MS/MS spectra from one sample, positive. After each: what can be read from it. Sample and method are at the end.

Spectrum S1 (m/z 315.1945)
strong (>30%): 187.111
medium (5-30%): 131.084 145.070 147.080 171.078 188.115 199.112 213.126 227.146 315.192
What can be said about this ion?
Tentatively CC(C)c1ccc2c(c1)C(=O)CC1C(C)(C(=O)O)CCCC21C (C20H26O3, [M+H]+). Class: Prenol lipids. RT = 351 s.
Possible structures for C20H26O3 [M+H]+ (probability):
  CC(C)c1ccc2c(c1)C(=O)CC1C(C)(C(=O)O)CCCC21C 65%
  CC(C)c1ccc2c(c1)C(=O)CC1C(C)(C)CCCC21C(=O)O 6%
  CC(C)c1ccc2c(c1)C(=O)CC1C(C)(OC=O)CCCC21C 5%
  CC(C)c1ccc2c(c1)CC(=O)C1C(C)(C(=O)O)CCCC21C 4%
  CC(C)c1ccc2c(c1)C(=O)CC1(C)C(C(=O)O)CCCC21C 4%
  not listed 16%
Peak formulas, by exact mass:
  131.084 C10H11+
  147.080 C10H11O+
  187.111 C13H15O+
  199.112 C14H15O+
  213.126 C15H17O+
  315.192 C20H27O3+ (precursor)

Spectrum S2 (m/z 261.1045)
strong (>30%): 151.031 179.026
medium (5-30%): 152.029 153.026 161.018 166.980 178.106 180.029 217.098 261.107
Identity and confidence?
Candidate ion formulas, none certain: C14H17N2OS+, score 0.29. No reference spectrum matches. RT = 366 s

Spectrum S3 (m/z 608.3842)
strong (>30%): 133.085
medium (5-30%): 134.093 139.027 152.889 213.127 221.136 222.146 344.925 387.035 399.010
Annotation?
Likely HO-PEG13-OH, OCCOCCOCCOCCOCCOCCOCCOCCOCCOCCOCCOCCOCCO (C26H54O14, [M+NH4]+). Class: Organooxygen compounds. RT = 195 s.
Possible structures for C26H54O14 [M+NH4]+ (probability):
  HO-PEG13-OH, OCCOCCOCCOCCOCCOCCOCCOCCOCCOCCOCCOCCOCCO 83%
  not listed 17%
Peak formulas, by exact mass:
  133.085 C6H13O3+
  213.127 C15H17O+
  221.136 C10H21O5+

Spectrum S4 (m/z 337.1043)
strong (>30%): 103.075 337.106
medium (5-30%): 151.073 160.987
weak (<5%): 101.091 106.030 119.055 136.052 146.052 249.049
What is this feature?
Likely Diethylene glycol dibenzoate, O=C(OCCOCCOC(=O)c1ccccc1)c1ccccc1 (C18H18O5, [M+Na]+). Another ion of the same compound would help confirm this. RT = 336 s.
Peak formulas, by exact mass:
  103.075 C5H11O2+
  151.073 C7H12NaO2+
  337.106 C18H18NaO5+ (precursor)

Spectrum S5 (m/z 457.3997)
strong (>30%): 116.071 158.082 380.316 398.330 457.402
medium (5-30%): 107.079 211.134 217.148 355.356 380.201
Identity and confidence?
Small ions: 116.071 C5H10NO2+. Formula: undetermined. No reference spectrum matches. RT = 361 s

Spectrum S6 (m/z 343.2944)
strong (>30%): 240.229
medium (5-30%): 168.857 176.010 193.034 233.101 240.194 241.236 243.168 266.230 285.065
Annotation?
Tentative composition C19H39N2O3+. Much of the strong signal is not assigned to this ion. RT = 292 s

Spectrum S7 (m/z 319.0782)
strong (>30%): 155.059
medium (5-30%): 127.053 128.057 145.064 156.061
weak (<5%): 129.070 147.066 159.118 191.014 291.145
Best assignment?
C20H15O2S+; most likely C20H14O2S as [M+H]+. No structure assigned. Much of the strong signal is not assigned to this ion. RT = 363 s

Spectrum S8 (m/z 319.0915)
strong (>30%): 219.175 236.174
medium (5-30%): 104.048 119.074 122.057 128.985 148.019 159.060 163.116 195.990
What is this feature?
Tentative composition C18H16NaO4+. Another ion of the same compound would help confirm this. Much of the strong signal is not assigned to this ion. RT = 315 s

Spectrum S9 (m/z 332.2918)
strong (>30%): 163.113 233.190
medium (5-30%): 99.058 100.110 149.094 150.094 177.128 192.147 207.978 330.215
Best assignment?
Candidate ion formulas, none certain: C22H38NO+, score 0.64. If right, neutral C22H37NO, [M+H]+. Under C22H38NO+: peaks explained: 233.190 C16H25O+, 177.128 C12H17O+, 163.113 C11H15O+. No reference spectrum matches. RT = 331 s

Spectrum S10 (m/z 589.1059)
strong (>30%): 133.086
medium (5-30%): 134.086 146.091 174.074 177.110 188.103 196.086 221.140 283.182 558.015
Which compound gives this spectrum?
Small ions: 146.091 C5H12N3O2+. Formula: undetermined. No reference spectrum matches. RT = 261 s

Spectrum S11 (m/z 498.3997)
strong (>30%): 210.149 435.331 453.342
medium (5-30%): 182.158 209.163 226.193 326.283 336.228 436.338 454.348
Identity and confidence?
Tentative composition C25H56NO8+. The call may need more than this one scan. RT = 192 s.
Peak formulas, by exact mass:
  210.149 C12H20NO2+
  435.331 C23H47O7+
  453.342 C23H49O8+

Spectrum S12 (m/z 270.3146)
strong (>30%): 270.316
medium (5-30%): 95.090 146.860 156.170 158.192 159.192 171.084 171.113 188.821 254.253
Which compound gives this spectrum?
Tentative composition C18H40N+. RT = 349 s

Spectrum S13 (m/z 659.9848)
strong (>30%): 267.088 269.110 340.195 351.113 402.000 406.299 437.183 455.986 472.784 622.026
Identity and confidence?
Formula: undetermined. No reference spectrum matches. RT = 312 s

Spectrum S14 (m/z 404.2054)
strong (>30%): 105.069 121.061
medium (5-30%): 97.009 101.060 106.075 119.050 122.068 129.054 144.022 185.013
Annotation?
C22H30NO6+; most likely C22H26O6 as [M+NH4]+. No structure assigned. A better scan would help confirm this. RT = 301 s.
Possible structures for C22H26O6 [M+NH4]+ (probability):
  Cc1ccc(C2OC3COC(c4ccc(C)cc4)OC3C(C(O)CO)O2)cc1 28%
  Cc1ccc(C2OCC(C3OC(c4ccc(C)cc4)OC3C(O)CO)O2)cc1 9%
  Cc1ccc(C2OCC(C(O)C(O)C3COC(c4ccc(C)cc4)O3)O2)cc1 8%
  Cc1ccc(COC2OC3COC(c4ccc(C)cc4)OC3C(O)C2O)cc1 6%
  CC1(c2ccccc2)OC2COC(C)(c3ccccc3)OC2C(C(O)CO)O1 4%
  not listed 45%
Peak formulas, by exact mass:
  101.060 C5H9O2+
  105.069 C8H9+
  119.050 C8H7O+
  129.054 C6H9O3+

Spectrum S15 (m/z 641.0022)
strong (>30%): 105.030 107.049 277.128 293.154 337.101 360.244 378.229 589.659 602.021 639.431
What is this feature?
Formula: undetermined. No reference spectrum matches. RT = 342 s

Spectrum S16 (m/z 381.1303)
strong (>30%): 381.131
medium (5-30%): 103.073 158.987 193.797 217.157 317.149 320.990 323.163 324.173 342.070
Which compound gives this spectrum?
Tentative composition C20H22NaO6+. RT = 343 s

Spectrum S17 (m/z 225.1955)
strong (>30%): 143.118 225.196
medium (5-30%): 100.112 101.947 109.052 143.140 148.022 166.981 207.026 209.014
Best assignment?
Likely Dicyclohexylurea, O=C(NC1CCCCC1)NC1CCCCC1 (C13H24N2O, [M+H]+). Class: Organic carbonic acids and derivatives. RT = 285 s.
Possible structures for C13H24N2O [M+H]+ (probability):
  Dicyclohexylurea, O=C(NC1CCCCC1)NC1CCCCC1 84%
  not listed 16%
Peak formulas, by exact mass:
  100.112 C6H14N+
  143.118 C7H15N2O+
  225.196 C13H25N2O+ (precursor)

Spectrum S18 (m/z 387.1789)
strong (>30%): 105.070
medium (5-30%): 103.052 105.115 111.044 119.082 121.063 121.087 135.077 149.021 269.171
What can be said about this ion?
C22H27O6+; most likely C22H26O6 as [M+H]+. No structure assigned. A better scan would help confirm this. RT = 297 s.
Possible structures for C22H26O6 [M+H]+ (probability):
  Cc1ccc(C2OC3COC(c4ccc(C)cc4)OC3C(C(O)CO)O2)cc1 46%
  Cc1ccc(C2OCC(C3OC(c4ccc(C)cc4)OC3C(O)CO)O2)cc1 5%
  Cc1ccc(C2OCC(C(O)C(O)C3COC(c4ccc(C)cc4)O3)O2)cc1 3%
  not listed 46%
Peak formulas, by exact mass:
  105.070 C8H9+
  111.044 C6H7O2+
  121.087 C5H13O3+

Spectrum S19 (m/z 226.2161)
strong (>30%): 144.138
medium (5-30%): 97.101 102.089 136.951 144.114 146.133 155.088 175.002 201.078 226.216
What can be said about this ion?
C14H28NO+; most likely C14H27NO as [M+H]+. No structure assigned. RT = 348 s.
Possible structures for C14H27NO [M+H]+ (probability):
  N-cyclohexyloctanamide, CCCCCCCC(=O)NC1CCCCC1 17%
  N-(cyclopentylmethyl)octanamide, CCCCCCCC(=O)NCC1CCCC1 7%
  not listed 76%
Peak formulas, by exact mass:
  97.101 C7H13+
  144.138 C8H18NO+
  226.216 C14H28NO+ (precursor)

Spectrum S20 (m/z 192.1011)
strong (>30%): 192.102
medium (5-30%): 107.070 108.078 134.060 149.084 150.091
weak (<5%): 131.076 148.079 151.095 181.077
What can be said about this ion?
Ion formula C11H14NO2+; adduct and structure open. Class: Pyridines and derivatives. A better scan would help confirm this. RT = 144 s.
Peak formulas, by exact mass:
  134.060 C8H8NO+
  150.091 C9H12NO+
  192.102 C11H14NO2+ (precursor)

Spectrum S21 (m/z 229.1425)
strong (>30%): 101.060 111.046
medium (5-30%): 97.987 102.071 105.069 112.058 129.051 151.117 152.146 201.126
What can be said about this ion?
Tentative composition C12H21O4+. Much of the strong signal is not assigned to this ion. RT = 275 s

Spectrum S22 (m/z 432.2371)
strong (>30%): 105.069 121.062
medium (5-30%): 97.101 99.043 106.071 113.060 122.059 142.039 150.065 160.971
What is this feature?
Tentative composition C24H34NO6+. RT = 300 s.
Peak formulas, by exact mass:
  97.101 C7H13+
  99.043 C5H7O2+
  105.069 C8H9+
  113.060 C6H9O2+
  122.059 C7H8NO+

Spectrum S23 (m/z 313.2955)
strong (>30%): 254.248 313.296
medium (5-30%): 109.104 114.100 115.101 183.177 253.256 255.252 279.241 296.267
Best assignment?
C17H37N4O+; most likely C17H36N4O as [M+H]+. No structure assigned. A better scan would help confirm this. RT = 298 s.
Possible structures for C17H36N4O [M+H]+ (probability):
  1-(4-aminobutyl)guanidine dodecanoic acid, CCCCCCCCCCCC(=O)NCCCCN=C(N)N 26%
  5-(diaminomethylideneamino)-N-undecylpentanamide, CCCCCCCCCCCNC(=O)CCCCN=C(N)N 3%
  not listed 71%
Peak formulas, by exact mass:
  254.248 C16H32NO+
  313.296 C17H37N4O+ (precursor)

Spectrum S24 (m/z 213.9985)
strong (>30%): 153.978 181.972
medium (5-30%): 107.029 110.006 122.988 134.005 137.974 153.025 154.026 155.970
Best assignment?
Tentatively methyl 1,3-benzothiazole-2-sulfinate, COS(=O)c1nc2ccccc2s1 (C8H7NO2S2, [M+H]+). RT = 257 s.
Possible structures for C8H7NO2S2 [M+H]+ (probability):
  methyl 1,3-benzothiazole-2-sulfinate, COS(=O)c1nc2ccccc2s1 58%
  COC(=O)c1ccsc1N=CC=S 4%
  not listed 38%
Peak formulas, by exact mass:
  110.006 C5H4NS+
  134.005 C7H4NS+
  153.978 C6H4NS2+
  181.972 C7H4NOS2+

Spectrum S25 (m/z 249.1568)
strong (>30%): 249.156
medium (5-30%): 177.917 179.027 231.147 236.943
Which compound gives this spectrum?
Ion formula C12H22N2NaO2+; adduct and structure open. Another ion of the same compound would help confirm this. RT = 80 s

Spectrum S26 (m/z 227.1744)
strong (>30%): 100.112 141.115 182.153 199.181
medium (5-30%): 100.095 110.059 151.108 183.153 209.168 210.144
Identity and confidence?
C12H23N2O2+; most likely C12H22N2O2 as [M+H]+. No structure assigned. RT = 192 s.
Peak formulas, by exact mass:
  100.112 C6H14N+
  110.059 C6H8NO+
  182.153 C11H20NO+
  199.181 C11H23N2O+

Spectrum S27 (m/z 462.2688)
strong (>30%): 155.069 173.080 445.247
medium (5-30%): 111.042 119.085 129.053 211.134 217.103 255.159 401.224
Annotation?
Tentative composition C22H40NO9+. RT = 326 s.
Peak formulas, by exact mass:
  119.085 C9H11+
  129.053 C6H9O3+
  155.069 C8H11O3+
  173.080 C8H13O4+
  211.134 C12H19O3+
  217.103 C17H13+
  255.159 C14H23O4+

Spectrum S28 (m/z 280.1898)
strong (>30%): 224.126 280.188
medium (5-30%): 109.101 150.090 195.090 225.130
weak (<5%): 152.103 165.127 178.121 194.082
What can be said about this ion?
Ion formula C16H26NO3+; adduct and structure open. A better scan would help confirm this. Much of the strong signal is not assigned to this ion. RT = 360 s

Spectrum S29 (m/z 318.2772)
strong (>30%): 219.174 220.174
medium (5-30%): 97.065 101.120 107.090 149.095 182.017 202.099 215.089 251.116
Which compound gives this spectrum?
Tentative composition C21H36NO+. RT = 318 s.
Peak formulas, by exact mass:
  97.065 C6H9O+
  149.095 C10H13O+
  219.174 C15H23O+

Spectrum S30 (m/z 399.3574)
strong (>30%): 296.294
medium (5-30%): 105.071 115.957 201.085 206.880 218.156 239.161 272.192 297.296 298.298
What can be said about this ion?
C23H47N2O3+; most likely C23H46N2O3 as [M+H]+. No structure assigned. RT = 360 s.
Possible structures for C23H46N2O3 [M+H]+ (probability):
  pendecamaine, CCCCCCCCCCCCCCCC(=O)NCCC[N+](C)(C)CC(=O)[O-] 49%
  not listed 51%
Peak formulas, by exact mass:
  105.071 C8H9+
  296.294 C19H38NO+

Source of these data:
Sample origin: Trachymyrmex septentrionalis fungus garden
MS platform: maXis
Study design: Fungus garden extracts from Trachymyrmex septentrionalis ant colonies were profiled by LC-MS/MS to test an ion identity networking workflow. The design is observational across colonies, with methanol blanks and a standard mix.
Material: fungus garden
Extract: dichloromethane-methanol 2:1
Latitude and longitude as deposited: 34.58 N, 78.45 W
Method: reverse phase C18, ESI positive, maXis Q-TOF
Project: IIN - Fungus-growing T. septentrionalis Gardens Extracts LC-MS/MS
